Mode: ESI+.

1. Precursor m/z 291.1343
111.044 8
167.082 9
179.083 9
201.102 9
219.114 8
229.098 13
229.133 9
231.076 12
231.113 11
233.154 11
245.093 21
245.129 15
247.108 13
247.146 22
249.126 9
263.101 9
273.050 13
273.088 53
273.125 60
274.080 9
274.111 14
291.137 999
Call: Neutral losses: CH2O2 to 245.129, C2H6O to 245.093, C2H4O2 to 231.113. Low-mass fragments fit 167.082 C8H11N2O2+, 111.044 C6H7O2+. No formula scored well. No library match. RT = 1.9 min

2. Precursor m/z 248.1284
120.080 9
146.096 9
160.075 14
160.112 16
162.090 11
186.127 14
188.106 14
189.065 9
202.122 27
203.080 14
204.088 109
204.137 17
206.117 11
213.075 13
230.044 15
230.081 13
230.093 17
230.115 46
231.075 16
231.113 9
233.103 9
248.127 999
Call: Neutral losses: C2H2O to 206.117, CH2O2 to 202.122, C2H4O2 to 188.106. The ion is C14H18NO3+. This scan alone may not settle the call. RT = 2.0 min

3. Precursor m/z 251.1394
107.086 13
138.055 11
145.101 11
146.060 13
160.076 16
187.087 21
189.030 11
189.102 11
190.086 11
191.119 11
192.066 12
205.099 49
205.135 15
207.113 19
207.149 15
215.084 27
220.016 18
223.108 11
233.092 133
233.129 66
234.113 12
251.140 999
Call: Neutral losses: H2O to 233.129, CO2 to 207.149, CH2O2 to 205.135, C3H9NO2 to 160.076. Ion formula probably C13H19N2O3+. RT = 2.0 min

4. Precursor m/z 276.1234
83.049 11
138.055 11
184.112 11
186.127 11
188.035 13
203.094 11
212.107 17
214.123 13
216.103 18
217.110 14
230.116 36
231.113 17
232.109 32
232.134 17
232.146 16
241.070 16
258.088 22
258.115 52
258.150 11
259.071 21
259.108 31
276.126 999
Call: Neutral losses: CO2 to 232.134, C2H4O2 to 216.103, CH2O2 + H2O to 212.107. Low-mass fragments fit 138.055 C7H8NO2+, 83.049 C5H7O+. No formula scored well. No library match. RT = 2.0 min

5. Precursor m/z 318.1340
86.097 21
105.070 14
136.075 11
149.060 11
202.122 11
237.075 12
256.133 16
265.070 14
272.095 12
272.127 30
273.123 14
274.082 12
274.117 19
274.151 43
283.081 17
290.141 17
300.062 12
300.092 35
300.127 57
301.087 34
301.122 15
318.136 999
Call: Neutral losses: CH2O2 to 272.127. Low-mass fragments fit 136.075 C8H10NO+, 105.070 C8H9+, 86.097 C5H12N+. Possible markers: 136.075 (tyrosine immonium), 86.097 (leucine or isoleucine immonium). No formula scored well. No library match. RT = 2.1 min

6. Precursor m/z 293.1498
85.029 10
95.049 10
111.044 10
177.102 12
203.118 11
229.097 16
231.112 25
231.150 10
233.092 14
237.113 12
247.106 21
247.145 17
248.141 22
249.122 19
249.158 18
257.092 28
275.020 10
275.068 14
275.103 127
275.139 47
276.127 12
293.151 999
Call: Neutral losses: H2O to 275.139, CH2O2 to 247.145. Low-mass fragments fit 111.044 C6H7O2+, 95.049 C6H7O+, 85.029 C4H5O2+. No formula scored well. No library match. RT = 2.2 min

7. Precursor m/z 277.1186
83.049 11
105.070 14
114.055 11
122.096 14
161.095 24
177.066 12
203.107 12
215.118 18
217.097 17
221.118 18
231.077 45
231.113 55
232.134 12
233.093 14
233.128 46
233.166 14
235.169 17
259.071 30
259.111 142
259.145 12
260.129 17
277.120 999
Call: Neutral losses: CO2 to 233.128, CH2O2 to 231.113, C2H6O to 231.077, C2H4O2 to 217.097. Low-mass fragments fit 122.096 C8H12N+, 114.055 C5H8NO2+, 105.070 C8H9+. No formula scored well. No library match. RT = 2.2 min

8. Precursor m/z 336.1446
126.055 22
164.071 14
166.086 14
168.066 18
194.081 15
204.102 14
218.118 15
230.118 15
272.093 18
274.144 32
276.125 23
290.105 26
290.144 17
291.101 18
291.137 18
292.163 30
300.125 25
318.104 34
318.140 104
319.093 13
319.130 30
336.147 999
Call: Neutral losses: C5H8O4 to 204.102. Low-mass fragments fit 168.066 C8H10NO3+, 166.086 C9H12NO2+, 126.055 C6H8NO2+. No formula scored well. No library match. RT = 2.2 min

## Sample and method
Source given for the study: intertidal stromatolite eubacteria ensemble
Acquired on: Q Exactive
This injection: setting: stromatolite barrage pool; extract: methanol (100%); material: pool water (dissolved organic matter); site: S4; method: C18 reverse phase, positive ESI, Q Exactive
Study: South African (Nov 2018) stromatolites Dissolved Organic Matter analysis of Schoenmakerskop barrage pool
